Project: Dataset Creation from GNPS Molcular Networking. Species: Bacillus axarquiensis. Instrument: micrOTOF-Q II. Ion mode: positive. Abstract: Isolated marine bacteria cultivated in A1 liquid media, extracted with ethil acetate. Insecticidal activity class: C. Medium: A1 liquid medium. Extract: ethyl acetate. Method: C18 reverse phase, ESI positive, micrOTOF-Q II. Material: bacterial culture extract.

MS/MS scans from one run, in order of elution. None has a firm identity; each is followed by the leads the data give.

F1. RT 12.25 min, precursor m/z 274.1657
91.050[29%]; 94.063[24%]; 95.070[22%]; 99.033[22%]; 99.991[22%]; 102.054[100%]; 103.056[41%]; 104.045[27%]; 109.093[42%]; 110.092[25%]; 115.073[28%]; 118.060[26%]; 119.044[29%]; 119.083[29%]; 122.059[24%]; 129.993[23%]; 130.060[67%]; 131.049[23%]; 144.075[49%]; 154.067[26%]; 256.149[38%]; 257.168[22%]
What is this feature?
Small ions: 102.054 C4H8NO2+.

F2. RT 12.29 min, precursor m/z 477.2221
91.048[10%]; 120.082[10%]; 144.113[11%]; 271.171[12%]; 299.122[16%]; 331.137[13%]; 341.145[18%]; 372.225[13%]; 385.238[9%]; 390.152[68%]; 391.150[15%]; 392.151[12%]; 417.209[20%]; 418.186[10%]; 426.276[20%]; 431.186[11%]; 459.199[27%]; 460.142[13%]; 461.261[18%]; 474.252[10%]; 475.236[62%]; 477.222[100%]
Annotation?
Not annotated.

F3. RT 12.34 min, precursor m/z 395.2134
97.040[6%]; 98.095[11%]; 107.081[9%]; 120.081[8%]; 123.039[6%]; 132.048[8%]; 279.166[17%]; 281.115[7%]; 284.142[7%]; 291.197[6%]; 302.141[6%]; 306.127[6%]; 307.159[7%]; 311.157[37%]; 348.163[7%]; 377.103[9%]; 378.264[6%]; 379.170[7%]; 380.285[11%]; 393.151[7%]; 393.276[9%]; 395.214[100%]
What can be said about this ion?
Small ions: 120.081 C8H10N+, 98.095 C6H12N+, 97.040 C4H5N2O+.

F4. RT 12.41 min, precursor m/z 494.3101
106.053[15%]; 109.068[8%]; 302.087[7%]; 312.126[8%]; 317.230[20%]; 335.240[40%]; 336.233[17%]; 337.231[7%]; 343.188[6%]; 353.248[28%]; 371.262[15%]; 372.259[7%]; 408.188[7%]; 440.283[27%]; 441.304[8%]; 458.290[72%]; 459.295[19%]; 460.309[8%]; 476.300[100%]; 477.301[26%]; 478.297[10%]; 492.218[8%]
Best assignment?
Likely formula C27H43NO7 ([M+H]+, ion C27H44NO7+). Class: Steroids and steroid derivatives.
Annotated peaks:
317.230 C17H33O5+
335.240 C17H35O6+
336.233 C16H34NO6+
458.290 C27H40NO5+ (2 H2O lost)
476.300 C27H42NO6+ (H2O lost)
Possible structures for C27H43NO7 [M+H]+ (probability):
Zygadenine, CC1CCC2N(C1)CC1C(C(O)C(O)C3(O)C1CC14OC5(O)C(O)CCC1(C)C5CCC34)C2(C)O: 0.24
not listed: 0.76

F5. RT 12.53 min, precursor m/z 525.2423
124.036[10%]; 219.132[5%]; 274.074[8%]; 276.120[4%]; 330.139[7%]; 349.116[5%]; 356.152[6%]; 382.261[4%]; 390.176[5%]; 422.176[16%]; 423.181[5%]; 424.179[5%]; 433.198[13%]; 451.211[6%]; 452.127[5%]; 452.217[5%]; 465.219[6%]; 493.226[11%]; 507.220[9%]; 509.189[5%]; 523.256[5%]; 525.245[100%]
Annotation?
Neutral losses: C2H4O2 to 465.219.

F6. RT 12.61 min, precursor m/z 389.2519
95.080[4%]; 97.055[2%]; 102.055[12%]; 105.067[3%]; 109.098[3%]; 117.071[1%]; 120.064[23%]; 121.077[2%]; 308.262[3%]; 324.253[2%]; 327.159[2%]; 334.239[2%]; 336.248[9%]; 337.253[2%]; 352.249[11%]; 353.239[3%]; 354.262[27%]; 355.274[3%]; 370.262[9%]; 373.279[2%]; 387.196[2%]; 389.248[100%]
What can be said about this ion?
Small ions: 120.064 C4H10NO3+, 102.055 C4H8NO2+.

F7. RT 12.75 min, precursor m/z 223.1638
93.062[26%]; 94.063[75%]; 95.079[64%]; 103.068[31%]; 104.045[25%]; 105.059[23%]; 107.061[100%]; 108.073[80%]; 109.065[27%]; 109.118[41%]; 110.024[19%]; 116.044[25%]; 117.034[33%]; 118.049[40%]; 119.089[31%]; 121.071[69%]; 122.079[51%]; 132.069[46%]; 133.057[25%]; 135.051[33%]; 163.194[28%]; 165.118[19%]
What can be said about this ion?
Small ions: 122.079 C4H12NO3+.

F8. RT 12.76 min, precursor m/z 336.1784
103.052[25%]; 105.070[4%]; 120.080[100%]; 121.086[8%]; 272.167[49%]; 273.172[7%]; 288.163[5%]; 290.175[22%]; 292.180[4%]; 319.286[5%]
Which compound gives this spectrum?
Ion formula probably C18H26NO5+.
Annotated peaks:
120.080 C8H10N+
121.086 C5H13O3+
290.175 C17H24NO3+ (CH2O2 lost)

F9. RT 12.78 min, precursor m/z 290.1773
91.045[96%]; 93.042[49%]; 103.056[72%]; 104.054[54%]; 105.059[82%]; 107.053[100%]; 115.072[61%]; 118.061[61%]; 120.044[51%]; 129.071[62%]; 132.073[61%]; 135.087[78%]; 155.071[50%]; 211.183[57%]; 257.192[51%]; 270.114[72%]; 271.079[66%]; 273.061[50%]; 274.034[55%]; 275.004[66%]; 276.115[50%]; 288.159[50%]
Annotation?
Ranked ion formulas (unconfirmed): C14H28NO3S+ (52% of fragment height).

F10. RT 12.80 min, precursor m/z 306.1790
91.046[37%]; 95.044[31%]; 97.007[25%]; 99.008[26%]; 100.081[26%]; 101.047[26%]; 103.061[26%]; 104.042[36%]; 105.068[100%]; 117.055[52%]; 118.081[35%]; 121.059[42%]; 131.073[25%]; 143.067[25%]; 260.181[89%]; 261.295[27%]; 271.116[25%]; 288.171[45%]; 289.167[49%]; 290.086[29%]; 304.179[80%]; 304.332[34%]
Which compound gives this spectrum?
Neutral losses: H2O to 288.171. Small ions: 99.008 C4H3O3+.

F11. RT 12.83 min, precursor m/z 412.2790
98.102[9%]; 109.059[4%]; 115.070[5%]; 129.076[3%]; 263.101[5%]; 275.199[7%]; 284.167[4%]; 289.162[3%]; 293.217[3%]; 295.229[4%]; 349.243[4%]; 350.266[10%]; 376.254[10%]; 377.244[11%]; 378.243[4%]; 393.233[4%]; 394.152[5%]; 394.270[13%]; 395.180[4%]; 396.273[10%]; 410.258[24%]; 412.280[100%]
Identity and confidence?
Neutral losses: H2O to 394.270, H2O + NH3 to 377.244.

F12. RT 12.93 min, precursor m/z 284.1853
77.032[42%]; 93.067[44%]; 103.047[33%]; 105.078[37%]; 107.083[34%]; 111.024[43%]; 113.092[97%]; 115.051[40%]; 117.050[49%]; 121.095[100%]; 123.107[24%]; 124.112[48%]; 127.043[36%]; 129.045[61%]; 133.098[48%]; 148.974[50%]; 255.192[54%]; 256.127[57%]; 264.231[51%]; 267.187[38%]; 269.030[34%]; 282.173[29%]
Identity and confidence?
Small ions: 124.112 C8H14N+, 121.095 C4H13N2O2+.

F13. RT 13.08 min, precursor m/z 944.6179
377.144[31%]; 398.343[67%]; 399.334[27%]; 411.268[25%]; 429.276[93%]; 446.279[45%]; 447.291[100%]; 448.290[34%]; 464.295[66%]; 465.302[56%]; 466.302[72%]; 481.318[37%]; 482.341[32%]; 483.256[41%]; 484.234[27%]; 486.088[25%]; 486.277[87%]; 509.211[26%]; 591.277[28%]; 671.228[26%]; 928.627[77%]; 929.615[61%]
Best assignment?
Likely formula C26H41NO6 ([2M+NH4]+, ion C52H86N3O12+). Class: Steroids and steroid derivatives. Another ion of the same compound would help confirm this.
Annotated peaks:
398.343 C27H44NO+
399.334 C26H43N2O+
591.277 C31H43O11+

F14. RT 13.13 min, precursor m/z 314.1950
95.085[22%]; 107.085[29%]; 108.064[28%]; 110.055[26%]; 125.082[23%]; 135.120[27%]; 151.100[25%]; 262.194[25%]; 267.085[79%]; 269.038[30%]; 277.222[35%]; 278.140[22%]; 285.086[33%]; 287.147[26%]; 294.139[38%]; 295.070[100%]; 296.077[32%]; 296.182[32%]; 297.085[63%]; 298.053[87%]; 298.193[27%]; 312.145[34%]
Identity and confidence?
Small ions: 108.064 C3H10NO3+.

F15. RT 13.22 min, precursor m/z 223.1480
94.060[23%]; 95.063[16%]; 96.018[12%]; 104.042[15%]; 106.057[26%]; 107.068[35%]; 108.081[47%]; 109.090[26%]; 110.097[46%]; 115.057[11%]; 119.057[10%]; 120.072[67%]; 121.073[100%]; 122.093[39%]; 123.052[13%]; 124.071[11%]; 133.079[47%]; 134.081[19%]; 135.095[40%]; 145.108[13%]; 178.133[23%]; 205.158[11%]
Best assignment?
Not annotated.

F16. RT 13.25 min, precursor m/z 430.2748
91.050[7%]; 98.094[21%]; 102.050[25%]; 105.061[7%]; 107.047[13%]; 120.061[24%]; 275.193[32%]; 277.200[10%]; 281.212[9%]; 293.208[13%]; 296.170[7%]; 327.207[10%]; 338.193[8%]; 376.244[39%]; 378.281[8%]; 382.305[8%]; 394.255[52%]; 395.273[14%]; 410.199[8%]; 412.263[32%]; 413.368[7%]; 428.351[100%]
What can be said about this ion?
Neutral losses: H2O to 412.263, 2 H2O to 394.255, 3 H2O to 376.244.

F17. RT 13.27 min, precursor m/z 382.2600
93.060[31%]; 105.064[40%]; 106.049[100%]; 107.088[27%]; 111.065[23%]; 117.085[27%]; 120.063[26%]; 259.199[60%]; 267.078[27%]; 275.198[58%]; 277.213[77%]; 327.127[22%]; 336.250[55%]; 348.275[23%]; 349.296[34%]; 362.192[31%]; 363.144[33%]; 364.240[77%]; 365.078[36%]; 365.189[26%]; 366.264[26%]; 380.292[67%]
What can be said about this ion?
Ion formula probably C21H36NO5+. Much of the strong signal is not assigned to this ion.

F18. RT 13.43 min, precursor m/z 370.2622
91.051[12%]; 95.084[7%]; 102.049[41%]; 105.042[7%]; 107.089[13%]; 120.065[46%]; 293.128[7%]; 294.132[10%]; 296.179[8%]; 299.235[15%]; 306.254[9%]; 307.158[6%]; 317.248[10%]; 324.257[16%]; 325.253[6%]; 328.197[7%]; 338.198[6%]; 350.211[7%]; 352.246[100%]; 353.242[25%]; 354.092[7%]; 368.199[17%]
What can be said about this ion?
Neutral losses: CH2O2 to 324.257. Small ions: 120.065 C4H10NO3+.

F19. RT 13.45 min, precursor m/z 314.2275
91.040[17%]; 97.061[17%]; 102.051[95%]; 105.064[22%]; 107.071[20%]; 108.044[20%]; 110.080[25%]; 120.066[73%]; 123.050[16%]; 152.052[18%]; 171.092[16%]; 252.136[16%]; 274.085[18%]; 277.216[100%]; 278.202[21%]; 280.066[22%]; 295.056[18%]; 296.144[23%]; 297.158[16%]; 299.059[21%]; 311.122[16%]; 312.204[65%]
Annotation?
Ion formula probably C17H32NO4+. This scan alone may not settle the call. Much of the strong signal is not assigned to this ion.

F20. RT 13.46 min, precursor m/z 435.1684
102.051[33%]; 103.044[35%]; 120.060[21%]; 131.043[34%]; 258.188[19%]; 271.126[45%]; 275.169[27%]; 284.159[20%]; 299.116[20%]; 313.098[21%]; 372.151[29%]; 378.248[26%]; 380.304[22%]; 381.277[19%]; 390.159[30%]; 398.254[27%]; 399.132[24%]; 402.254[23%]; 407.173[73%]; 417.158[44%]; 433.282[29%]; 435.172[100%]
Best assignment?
Neutral losses: H2O to 417.158, CO to 407.173. Ranked ion formulas (unconfirmed): C20H27N4O5S+ (63% of fragment height).

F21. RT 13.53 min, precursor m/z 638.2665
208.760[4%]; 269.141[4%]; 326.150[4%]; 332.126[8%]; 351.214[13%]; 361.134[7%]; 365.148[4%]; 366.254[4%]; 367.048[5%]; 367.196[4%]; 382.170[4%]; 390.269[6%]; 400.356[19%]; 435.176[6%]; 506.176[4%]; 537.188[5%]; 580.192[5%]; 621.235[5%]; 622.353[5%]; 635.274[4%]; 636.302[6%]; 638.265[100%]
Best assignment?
Neutral losses: NH3 to 621.235. Ranked ion formulas (unconfirmed): C29H46NNaO11P+ (82% of fragment height).

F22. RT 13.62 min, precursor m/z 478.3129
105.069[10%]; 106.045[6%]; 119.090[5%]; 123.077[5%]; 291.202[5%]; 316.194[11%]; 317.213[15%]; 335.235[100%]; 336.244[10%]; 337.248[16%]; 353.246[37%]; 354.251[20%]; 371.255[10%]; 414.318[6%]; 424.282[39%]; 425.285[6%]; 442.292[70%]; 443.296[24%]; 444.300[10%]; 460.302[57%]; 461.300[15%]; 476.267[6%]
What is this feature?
Likely formula C27H43NO6 ([M+H]+, ion C27H44NO6+).
Annotated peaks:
105.069 C8H9+
335.235 C24H31O+
337.248 C24H33O+
353.246 C24H33O2+
371.255 C24H35O3+
424.282 C27H38NO3+ (3 H2O lost)
442.292 C27H40NO4+ (2 H2O lost)
460.302 C27H42NO5+ (H2O lost)
